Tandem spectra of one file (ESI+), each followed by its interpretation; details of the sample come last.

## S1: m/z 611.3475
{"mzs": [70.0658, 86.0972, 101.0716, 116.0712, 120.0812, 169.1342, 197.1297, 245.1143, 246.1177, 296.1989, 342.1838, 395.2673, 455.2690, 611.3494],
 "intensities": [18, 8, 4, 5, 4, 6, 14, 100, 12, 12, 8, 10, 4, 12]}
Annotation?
Fragments with one fitting formula: 169.1342 C9H17N2O+, 116.0712 C5H10NO2+, 70.0658 C4H8N+. tR 380 s.

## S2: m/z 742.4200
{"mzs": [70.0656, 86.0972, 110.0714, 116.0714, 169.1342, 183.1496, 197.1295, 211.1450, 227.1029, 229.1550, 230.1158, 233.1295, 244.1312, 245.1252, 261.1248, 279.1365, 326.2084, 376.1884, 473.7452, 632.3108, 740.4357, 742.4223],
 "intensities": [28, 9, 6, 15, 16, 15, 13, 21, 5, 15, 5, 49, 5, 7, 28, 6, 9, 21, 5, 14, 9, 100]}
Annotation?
Fragments with one fitting formula: 169.1342 C9H17N2O+, 110.0714 C5H8N3+, 70.0656 C4H8N+. tR 380 s.

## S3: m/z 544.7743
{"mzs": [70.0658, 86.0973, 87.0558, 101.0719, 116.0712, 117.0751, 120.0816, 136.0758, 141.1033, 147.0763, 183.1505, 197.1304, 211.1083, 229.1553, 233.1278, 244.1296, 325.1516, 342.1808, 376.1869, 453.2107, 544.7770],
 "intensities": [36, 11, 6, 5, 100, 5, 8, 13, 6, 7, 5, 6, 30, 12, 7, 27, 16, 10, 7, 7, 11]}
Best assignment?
Fragments with one fitting formula: 147.0763 C5H11N2O3+, 136.0758 C8H10NO+, 116.0712 C5H10NO2+, 87.0558 C3H7N2O+. tR 383 s.

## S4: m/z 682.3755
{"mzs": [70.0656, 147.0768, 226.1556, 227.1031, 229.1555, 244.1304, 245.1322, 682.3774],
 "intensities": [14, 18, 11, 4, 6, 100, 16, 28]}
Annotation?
Fragments with one fitting formula: 147.0768 C5H11N2O3+, 70.0656 C4H8N+. tR 387 s.

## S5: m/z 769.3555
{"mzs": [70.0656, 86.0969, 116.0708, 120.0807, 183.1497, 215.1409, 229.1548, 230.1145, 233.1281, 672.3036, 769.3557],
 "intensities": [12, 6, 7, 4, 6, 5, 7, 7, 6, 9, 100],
 "label": ["C4H8N+", "C5H12N+", "C5H10NO2+", "C8H10N+", "C10H19N2O+", "C13H20NaO+", "C11H21N2O3+", "", "C13H17N2O2+", "C36H42N5O8+ loss of C3H8NNaO", "precursor"]}
What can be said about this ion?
C39H50N6NaO9+; most likely C39H50N6O9 as [M+Na]+. No structure assigned. This ion alone may not settle the call. tR 389 s.

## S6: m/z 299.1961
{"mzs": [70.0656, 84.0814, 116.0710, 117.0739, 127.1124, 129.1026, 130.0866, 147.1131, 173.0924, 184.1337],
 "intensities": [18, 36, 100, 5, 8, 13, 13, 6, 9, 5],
 "label": ["C4H8N+", "C5H10N+", "C5H10NO2+ loss of C10H17NO2", "", "C8H15O+ loss of C7H12N2O3", "C6H13N2O+ loss of C9H14O3", "C6H12NO2+ loss of C9H15NO2", "C6H15N2O2+ loss of C9H12O2", "C7H13N2O3+ loss of C8H14O", "C10H18NO2+ loss of C5H9NO2"]}
Annotation?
Likely 1-[2-(octanoylamino)acetyl]pyrrolidine-2-carboxylic acid, CCCCCCCC(=O)NCC(=O)N1CCCC1C(=O)O or a close isomer (C15H26N2O4, [M+H]+). Likely class: Carboxylic acids and derivatives. tR 392 s.
Candidates for C15H26N2O4 [M+H]+, with the chance of each: 1-[2-(octanoylamino)acetyl]pyrrolidine-2-carboxylic acid, CCCCCCCC(=O)NCC(=O)N1CCCC1C(=O)O, p=76% | something else, p=24%

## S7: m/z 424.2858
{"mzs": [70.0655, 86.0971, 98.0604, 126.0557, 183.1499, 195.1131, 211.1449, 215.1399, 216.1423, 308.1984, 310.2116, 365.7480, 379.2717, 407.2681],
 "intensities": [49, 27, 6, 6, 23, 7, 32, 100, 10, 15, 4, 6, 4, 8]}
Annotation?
Fragments with one fitting formula: 98.0604 C5H8NO+, 86.0971 C5H12N+, 70.0655 C4H8N+. tR 392 s.

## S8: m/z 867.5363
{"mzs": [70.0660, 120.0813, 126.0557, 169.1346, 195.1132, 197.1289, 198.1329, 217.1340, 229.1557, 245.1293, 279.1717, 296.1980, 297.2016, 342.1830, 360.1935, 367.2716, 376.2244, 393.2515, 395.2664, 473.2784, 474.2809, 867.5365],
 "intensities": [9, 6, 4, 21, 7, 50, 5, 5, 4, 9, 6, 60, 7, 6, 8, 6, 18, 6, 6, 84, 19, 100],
 "label": ["C4H8N+", "C8H10N+", "C6H8NO2+", "C9H17N2O+", "C10H15N2O2+", "C10H17N2O2+", "", "C13H17N2O+", "C11H21N2O3+", "C14H17N2O2+", "", "", "", "", "", "", "", "C21H29N8+", "", "", "", "precursor"]}
What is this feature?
Best ion formula, uncertain: C45H71N8O9+. tR 403 s.

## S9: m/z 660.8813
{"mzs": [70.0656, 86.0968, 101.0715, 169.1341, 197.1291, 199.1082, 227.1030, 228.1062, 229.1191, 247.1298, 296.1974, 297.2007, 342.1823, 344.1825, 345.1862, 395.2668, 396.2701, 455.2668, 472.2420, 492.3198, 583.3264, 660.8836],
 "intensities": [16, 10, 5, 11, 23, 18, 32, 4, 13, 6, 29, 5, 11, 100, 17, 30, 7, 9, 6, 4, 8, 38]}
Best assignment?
Fragments with one fitting formula: 169.1341 C9H17N2O+, 101.0715 C4H9N2O+, 86.0968 C5H12N+, 70.0656 C4H8N+. tR 403 s.

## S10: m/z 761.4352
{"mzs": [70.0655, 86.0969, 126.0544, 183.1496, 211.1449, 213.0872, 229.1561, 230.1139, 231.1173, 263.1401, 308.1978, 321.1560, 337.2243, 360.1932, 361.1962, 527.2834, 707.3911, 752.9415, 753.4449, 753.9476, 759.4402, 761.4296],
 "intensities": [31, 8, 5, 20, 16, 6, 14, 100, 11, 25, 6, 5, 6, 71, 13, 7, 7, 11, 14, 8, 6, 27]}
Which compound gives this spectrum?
Fragments with one fitting formula: 86.0969 C5H12N+, 70.0655 C4H8N+. tR 408 s.

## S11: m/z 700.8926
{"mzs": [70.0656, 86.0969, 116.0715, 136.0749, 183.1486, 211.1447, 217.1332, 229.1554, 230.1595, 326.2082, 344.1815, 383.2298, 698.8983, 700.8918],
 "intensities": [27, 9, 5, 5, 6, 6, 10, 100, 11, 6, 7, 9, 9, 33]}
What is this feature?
Fragments with one fitting formula: 86.0969 C5H12N+, 70.0656 C4H8N+. tR 408 s.

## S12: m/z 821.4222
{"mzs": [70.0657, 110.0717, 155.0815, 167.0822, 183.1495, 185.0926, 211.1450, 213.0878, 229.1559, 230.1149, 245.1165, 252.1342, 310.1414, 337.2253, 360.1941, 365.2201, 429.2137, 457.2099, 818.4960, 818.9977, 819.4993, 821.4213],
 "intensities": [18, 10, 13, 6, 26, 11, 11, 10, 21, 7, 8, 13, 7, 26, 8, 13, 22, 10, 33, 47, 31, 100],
 "label": ["C4H8N+", "C5H8N3+", "C7H11N2O2+", "C8H11N2O2+", "C10H19N2O+", "C8H13N2O3+", "C11H19N2O2+", "", "", "C10H12N7+", "C15H17O3+", "C12H18N3O3+", "C15H16N7O+", "", "C20H22N7+", "C19H25N8+", "", "", "", "", "", "precursor"]}
What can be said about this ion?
Best ion formula, uncertain: C41H57N8O10+. tR 409 s.

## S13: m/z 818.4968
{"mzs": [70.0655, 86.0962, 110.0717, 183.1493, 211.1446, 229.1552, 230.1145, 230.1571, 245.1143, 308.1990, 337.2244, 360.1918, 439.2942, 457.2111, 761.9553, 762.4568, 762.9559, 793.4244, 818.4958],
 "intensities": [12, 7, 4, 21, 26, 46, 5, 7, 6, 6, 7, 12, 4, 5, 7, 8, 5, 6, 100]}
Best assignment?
Fragments with one fitting formula: 86.0962 C5H12N+, 70.0655 C4H8N+. tR 411 s.

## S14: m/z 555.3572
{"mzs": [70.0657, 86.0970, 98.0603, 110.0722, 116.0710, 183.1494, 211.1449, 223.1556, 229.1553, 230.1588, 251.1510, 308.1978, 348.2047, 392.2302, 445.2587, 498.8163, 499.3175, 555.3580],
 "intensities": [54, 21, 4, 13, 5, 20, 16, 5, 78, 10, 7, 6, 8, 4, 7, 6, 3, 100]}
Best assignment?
Fragments with one fitting formula: 116.0710 C5H10NO2+, 86.0970 C5H12N+, 70.0657 C4H8N+. tR 412 s.

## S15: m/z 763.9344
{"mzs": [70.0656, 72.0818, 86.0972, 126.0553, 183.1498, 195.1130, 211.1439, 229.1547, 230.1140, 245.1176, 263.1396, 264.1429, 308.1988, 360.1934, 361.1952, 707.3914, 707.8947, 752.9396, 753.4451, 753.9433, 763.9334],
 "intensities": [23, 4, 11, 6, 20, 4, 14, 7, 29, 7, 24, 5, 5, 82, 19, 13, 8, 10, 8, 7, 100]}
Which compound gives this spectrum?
Fragments with one fitting formula: 126.0553 C6H8NO2+, 70.0656 C4H8N+. tR 412 s.

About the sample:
Organism or sample type: Burkholderia
Instrument: impact
Time: 48 h
Medium: LB
Extract: solid-phase extraction
Title: Burkholderia trimethoprim LB
Tags: Burkholderia, Trimethoprim
